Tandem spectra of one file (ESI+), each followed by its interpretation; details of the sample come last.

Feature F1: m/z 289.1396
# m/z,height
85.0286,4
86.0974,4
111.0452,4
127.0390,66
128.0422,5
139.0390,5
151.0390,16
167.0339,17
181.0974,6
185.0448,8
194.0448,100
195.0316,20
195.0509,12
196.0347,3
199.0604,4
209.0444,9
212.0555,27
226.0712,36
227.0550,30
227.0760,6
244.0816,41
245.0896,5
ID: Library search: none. No formula scored well. Losses from the precursor: C2H7N to 244.0816. Low-mass fragments fit 139.0390 C7H7O3+, 127.0390 C6H7O3+. Observed at 31 s.

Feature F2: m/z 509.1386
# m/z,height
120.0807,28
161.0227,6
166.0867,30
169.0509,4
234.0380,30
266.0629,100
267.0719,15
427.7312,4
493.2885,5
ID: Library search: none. No formula scored well. Low-mass fragments fit 166.0867 C9H12NO2+, 120.0807 C8H10N+. Often a marker: 120.0807 (phenylalanine immonium); isomers are possible. Observed at 33 s.

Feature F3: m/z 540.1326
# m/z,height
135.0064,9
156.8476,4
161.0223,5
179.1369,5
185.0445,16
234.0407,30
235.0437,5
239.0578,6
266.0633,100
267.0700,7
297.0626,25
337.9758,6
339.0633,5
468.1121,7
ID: Tentative composition C21H27NNaO14+. This ion alone may not settle the call. Observed at 33 s.
Annotated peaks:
- 185.0445 = C8H9O5+
- 234.0407 = C11H8NO5+
- 266.0633 = C10H13NNaO6+
- 297.0626 = C16H11NO5+•

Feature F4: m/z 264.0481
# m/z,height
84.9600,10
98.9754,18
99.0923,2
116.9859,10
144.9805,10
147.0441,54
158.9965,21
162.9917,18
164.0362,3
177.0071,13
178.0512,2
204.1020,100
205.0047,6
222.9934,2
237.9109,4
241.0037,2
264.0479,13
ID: Tentative composition C10H11NNaO6+. This ion alone may not settle the call. Much of the strong signal is not assigned to this ion. Observed at 50 s.

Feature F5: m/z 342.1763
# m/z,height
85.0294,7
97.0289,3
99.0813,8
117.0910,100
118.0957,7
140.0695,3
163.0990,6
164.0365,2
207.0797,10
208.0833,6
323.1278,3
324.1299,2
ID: C13H28NO9+; most likely C13H24O9 as [M+NH4]+. No structure assigned. Class: Fatty Acyls. A better scan would help confirm this. Observed at 58 s.
Annotated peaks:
- 99.0813 = C6H11O+
- 117.0910 = C6H13O2+

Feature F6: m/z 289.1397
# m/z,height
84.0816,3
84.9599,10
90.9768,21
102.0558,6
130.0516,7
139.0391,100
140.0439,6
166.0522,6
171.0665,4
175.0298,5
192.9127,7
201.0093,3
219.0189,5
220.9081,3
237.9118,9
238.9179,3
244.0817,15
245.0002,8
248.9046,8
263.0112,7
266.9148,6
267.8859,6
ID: Tentative composition C12H21N2O6+. Observed at 81 s.
Annotated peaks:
- 102.0558 = C4H8NO2+
- 139.0391 = C7H7O3+
- 244.0817 = C10H14NO6+ loss of C2H7N

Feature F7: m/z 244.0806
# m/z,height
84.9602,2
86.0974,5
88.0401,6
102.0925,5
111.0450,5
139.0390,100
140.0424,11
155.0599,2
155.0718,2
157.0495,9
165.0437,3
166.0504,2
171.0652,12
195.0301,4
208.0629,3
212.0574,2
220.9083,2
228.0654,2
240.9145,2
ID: Tentative composition C10H14NO6+. Observed at 90 s.
Annotated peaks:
- 88.0401 = C3H6NO2+
- 111.0450 = C6H7O2+
- 139.0390 = C7H7O3+
- 157.0495 = C7H9O4+ loss of C3H5NO2
- 171.0652 = C8H11O4+ loss of C2H3NO2

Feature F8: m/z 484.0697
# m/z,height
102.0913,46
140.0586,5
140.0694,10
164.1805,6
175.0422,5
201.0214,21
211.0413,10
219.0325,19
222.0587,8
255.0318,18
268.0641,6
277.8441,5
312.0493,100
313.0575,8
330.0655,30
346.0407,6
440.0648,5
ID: Tentative composition C17H19NNaO14+. This ion alone may not settle the call. Observed at 92 s.
Annotated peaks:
- 102.0913 = C5H12NO+
- 222.0587 = C5H13NNaO7+
- 255.0318 = C5H12NaO10+
- 346.0407 = C12H12NO11+

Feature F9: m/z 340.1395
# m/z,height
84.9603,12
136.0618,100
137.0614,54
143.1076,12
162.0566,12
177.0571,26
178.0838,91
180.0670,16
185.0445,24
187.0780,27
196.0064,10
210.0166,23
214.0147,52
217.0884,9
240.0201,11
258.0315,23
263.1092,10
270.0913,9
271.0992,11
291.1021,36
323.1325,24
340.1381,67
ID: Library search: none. No formula scored well. Low-mass fragments fit 136.0618 C5H6N5+. Often a marker: 136.0618 (protonated adenine); isomers are possible. Observed at 127 s.

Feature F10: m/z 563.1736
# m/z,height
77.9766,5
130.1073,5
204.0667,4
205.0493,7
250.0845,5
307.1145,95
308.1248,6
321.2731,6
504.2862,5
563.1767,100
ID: Tentative composition C25H32NaO13+. Observed at 131 s.
Annotated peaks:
- 205.0493 = C11H9O4+
- 307.1145 = C14H20NaO6+
- 563.1767 = C25H32NaO13+ (precursor)

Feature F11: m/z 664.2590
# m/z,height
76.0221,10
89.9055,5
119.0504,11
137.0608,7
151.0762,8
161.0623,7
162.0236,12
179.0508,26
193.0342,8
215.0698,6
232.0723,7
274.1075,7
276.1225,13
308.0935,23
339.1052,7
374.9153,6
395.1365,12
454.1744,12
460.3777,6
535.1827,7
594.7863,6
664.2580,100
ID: Ion formula C30H43NNaO14+; adduct and structure open. This ion alone may not settle the call. Observed at 137 s.

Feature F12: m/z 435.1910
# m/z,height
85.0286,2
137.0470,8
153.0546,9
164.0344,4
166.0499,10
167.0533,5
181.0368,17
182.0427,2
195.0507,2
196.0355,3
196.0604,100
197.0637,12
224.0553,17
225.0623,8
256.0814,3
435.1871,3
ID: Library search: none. Formula candidates: C17H31N4O7S+, score 0.12. Low-mass fragments fit 153.0546 C8H9O3+. Observed at 140 s.

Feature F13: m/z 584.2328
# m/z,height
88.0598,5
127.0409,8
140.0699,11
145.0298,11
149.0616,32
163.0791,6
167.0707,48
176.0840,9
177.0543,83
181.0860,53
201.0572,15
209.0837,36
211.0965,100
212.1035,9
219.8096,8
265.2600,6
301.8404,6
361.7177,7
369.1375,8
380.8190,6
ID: Tentative composition C27H38NO13+. This ion alone may not settle the call. Observed at 149 s.
Annotated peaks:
- 167.0707 = C9H11O3+
- 177.0543 = C10H9O3+
- 181.0860 = C10H13O3+
- 209.0837 = C14H11NO+•
- 211.0965 = C11H15O4+
- 369.1375 = C14H25O11+

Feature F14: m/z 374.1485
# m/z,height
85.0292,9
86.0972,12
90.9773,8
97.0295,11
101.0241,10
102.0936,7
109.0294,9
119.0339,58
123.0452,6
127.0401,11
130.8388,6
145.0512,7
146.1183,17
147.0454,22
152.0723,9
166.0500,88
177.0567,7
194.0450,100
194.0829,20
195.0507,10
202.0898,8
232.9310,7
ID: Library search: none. No formula scored well. Low-mass fragments fit 146.1183 C7H16NO2+, 101.0241 C4H5O3+, 86.0972 C5H12N+, 85.0292 C4H5O2+. Observed at 167 s.

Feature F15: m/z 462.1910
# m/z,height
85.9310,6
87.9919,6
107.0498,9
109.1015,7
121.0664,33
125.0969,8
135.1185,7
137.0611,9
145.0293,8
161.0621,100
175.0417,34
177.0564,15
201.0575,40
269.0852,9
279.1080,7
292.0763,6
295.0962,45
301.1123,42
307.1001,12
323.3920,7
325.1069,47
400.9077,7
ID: Tentative composition C27H28NO6+. A better scan would help confirm this. Observed at 179 s.

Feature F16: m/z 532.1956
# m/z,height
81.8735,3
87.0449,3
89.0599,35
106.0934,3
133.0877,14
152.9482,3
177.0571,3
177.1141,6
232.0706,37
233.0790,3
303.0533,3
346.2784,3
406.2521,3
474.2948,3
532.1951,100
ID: Tentative composition C28H31NNaO8+. This ion alone may not settle the call. Observed at 179 s.
Annotated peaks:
- 87.0449 = C4H7O2+
- 232.0706 = C11H13NaO4+•
- 233.0790 = C11H14NaO4+
- 532.1951 = C28H31NNaO8+ (precursor)

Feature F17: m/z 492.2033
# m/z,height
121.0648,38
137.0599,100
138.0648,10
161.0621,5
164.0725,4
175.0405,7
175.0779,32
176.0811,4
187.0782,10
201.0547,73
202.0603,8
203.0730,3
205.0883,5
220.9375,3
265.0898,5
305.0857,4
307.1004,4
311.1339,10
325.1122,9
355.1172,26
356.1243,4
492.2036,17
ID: Tentative composition C28H30NO7+. Observed at 180 s.
Annotated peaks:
- 121.0648 = C8H9O+
- 137.0599 = C8H9O2+
- 201.0547 = C12H9O3+
- 355.1172 = C20H19O6+
- 492.2036 = C28H30NO7+ (precursor)

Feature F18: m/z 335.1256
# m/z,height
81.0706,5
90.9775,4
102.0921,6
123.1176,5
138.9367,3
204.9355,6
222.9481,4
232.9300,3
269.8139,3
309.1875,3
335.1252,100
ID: Ion formula C19H20NaO4+; adduct and structure open. This ion alone may not settle the call. Observed at 231 s.

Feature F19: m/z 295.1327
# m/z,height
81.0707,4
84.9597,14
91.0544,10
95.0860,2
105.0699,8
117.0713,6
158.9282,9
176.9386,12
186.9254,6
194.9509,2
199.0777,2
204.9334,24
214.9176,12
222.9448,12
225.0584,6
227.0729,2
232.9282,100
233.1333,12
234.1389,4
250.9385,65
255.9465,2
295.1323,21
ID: Tentative composition C19H19O3+. This ion alone may not settle the call. Much of the strong signal is not assigned to this ion. Observed at 231 s.

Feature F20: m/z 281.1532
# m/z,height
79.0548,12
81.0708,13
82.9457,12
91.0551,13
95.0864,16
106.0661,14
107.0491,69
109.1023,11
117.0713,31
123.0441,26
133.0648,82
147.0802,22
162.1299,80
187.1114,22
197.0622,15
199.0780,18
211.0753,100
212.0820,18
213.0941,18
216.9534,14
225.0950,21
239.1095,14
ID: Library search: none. No formula scored well. Low-mass fragments fit 123.0441 C7H7O2+, 107.0491 C7H7O+, 79.0548 C6H7+. Observed at 254 s.

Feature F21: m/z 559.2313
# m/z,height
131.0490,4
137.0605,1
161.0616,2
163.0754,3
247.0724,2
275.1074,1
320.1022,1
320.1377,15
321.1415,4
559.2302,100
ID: Tentative composition C31H36NaO8+. A better scan would help confirm this. Observed at 269 s.
Annotated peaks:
- 131.0490 = C9H7O+
- 163.0754 = C10H11O2+
- 247.0724 = C15H12NaO2+
- 275.1074 = C19H15O2+
- 320.1377 = C19H21NaO3+•
- 559.2302 = C31H36NaO8+ (precursor)

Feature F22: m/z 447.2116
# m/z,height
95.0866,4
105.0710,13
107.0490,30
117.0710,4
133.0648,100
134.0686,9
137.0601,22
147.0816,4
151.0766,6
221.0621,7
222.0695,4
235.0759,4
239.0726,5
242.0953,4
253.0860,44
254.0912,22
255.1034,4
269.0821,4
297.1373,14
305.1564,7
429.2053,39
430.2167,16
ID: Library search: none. No formula scored well. Low-mass fragments fit 137.0601 C8H9O2+, 107.0490 C7H7O+. Observed at 273 s.

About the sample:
Source: Zea mays with Bacillus subtilis
Acquired on: Q-Exactive
Preparation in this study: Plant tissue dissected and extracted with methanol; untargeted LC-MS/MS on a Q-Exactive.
Material: corn plant tissue
Extract: methanol
Treatment: Bacillus subtilis inoculation
Study: Corn-Bacillus Interaction V
